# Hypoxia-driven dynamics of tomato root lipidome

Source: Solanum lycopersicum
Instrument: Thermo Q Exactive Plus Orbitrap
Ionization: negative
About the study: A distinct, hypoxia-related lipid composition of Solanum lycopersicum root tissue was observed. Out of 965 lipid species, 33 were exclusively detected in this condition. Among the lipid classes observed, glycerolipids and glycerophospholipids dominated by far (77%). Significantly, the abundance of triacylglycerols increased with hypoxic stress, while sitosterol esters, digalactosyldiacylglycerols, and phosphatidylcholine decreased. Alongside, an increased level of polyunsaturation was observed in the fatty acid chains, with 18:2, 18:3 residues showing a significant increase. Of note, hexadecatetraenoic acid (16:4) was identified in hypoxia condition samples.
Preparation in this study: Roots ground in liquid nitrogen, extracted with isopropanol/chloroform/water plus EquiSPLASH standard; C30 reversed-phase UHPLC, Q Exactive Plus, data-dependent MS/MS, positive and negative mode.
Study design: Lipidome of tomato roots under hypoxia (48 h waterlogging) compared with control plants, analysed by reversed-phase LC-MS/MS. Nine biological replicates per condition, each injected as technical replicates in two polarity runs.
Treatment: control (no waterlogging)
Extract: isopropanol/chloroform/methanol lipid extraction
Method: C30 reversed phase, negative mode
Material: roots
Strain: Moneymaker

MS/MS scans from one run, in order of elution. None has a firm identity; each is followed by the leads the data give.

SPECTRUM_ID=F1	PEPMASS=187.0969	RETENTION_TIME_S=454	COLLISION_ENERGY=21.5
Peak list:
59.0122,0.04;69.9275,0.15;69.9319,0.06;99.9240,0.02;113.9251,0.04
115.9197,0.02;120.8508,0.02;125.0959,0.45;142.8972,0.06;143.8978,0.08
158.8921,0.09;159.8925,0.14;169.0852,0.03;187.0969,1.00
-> Likely inorganic or metal-containing ion.

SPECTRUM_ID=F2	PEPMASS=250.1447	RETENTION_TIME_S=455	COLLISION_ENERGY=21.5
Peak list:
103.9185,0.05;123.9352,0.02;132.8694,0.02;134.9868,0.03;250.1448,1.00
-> Likely inorganic or metal-containing ion. This scan alone may not settle the call.

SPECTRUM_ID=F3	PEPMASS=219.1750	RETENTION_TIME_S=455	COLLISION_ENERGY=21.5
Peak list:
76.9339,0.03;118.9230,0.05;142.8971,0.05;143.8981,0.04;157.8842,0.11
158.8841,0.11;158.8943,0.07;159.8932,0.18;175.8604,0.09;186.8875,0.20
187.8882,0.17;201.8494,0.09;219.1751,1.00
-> Likely inorganic or metal-containing ion. The spectrum may be mixed.

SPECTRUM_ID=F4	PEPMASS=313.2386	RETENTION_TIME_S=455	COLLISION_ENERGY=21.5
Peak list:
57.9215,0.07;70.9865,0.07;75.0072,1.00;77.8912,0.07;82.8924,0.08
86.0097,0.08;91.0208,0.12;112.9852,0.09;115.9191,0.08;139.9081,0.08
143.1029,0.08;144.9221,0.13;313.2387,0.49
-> Ion formula probably C18H33O4-. Some main peaks are unassigned, so the spectrum may be mixed.

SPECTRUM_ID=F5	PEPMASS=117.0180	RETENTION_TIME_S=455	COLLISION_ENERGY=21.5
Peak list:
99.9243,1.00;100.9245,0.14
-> Likely inorganic or metal-containing ion. This scan alone may not settle the call. The spectrum may be mixed.

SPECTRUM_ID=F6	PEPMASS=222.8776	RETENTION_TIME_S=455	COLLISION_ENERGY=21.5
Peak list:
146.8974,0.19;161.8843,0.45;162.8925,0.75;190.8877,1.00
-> Likely inorganic or metal-containing ion.

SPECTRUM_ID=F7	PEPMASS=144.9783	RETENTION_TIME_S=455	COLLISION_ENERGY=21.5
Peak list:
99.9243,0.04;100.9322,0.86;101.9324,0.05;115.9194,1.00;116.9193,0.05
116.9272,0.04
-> Likely inorganic or metal-containing ion. The spectrum may be mixed.

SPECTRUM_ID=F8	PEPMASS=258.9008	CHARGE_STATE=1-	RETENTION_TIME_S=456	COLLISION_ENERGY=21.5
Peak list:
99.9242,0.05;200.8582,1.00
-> Likely inorganic or metal-containing ion. This scan alone may not settle the call.

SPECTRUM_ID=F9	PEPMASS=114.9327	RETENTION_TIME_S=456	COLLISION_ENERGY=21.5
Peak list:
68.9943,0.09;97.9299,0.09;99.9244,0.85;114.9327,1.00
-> Likely inorganic or metal-containing ion. This scan alone may not settle the call.

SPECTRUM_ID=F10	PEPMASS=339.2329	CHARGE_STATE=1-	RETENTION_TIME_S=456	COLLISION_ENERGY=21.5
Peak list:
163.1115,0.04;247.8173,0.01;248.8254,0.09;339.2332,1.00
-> The ion is C23H31O2-.

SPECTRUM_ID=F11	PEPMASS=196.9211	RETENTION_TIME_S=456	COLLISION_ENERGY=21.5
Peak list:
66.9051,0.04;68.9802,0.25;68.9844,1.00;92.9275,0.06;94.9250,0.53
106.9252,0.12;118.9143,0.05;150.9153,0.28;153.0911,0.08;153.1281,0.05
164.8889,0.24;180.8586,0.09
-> Likely inorganic or metal-containing ion.

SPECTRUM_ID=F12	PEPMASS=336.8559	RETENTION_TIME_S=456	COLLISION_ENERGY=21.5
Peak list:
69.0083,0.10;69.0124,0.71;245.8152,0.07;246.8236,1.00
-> Likely inorganic or metal-containing ion. This scan alone may not settle the call.

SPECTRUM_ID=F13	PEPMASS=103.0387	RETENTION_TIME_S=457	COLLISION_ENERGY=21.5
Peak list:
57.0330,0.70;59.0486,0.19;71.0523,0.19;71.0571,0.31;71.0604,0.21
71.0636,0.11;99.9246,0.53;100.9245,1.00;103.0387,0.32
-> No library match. No confident formula. Losses from the precursor: CH2O2 to 57.0330. The spectrum may be mixed.

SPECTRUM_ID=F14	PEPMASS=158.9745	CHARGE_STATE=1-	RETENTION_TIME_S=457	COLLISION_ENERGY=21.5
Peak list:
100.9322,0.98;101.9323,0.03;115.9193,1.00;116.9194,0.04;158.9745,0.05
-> Likely inorganic or metal-containing ion.

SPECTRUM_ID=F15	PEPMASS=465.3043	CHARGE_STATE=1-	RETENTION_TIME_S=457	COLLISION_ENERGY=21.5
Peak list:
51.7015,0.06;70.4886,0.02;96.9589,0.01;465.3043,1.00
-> Ion formula probably C27H45O4S-. This scan alone may not settle the call.

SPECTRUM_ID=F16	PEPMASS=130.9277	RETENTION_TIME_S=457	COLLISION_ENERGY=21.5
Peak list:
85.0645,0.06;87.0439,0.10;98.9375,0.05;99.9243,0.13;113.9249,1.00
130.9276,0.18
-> Likely inorganic or metal-containing ion.

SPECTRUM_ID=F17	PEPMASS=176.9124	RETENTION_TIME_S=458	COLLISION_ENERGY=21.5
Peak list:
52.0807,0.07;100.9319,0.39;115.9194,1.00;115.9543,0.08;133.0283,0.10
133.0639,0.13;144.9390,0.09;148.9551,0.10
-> Likely inorganic or metal-containing ion.

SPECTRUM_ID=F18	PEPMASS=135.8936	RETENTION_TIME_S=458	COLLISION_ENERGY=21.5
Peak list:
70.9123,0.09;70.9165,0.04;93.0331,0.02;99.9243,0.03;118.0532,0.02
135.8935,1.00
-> Likely inorganic or metal-containing ion.

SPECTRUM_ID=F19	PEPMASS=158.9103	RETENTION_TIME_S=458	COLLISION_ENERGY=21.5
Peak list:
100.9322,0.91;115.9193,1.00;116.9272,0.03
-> Likely inorganic or metal-containing ion. The spectrum may be mixed.

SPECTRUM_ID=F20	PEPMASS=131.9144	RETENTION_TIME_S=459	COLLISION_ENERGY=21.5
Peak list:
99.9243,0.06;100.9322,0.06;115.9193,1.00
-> Likely inorganic or metal-containing ion. This scan alone may not settle the call.

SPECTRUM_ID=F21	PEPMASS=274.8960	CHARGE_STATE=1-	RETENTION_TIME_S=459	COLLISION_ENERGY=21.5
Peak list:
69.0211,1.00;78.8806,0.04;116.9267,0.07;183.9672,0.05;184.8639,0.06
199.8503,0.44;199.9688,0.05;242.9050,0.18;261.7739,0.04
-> Likely inorganic or metal-containing ion.

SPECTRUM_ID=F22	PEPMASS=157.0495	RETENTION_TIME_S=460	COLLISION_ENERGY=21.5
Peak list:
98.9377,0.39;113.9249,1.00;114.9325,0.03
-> Likely inorganic or metal-containing ion. The spectrum may be mixed.

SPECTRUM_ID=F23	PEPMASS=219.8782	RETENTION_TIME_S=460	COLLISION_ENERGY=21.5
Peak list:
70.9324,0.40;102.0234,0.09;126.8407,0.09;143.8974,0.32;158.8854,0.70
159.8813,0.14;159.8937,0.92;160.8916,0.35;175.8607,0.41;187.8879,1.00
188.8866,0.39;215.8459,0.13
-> Likely inorganic or metal-containing ion. The spectrum may be mixed.

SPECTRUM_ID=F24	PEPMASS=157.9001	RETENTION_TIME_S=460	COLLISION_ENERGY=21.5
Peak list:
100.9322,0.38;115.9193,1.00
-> Likely inorganic or metal-containing ion.

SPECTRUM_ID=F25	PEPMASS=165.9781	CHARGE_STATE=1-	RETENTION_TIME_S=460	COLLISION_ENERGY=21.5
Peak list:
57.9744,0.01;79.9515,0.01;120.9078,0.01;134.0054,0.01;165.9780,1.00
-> Likely inorganic or metal-containing ion.
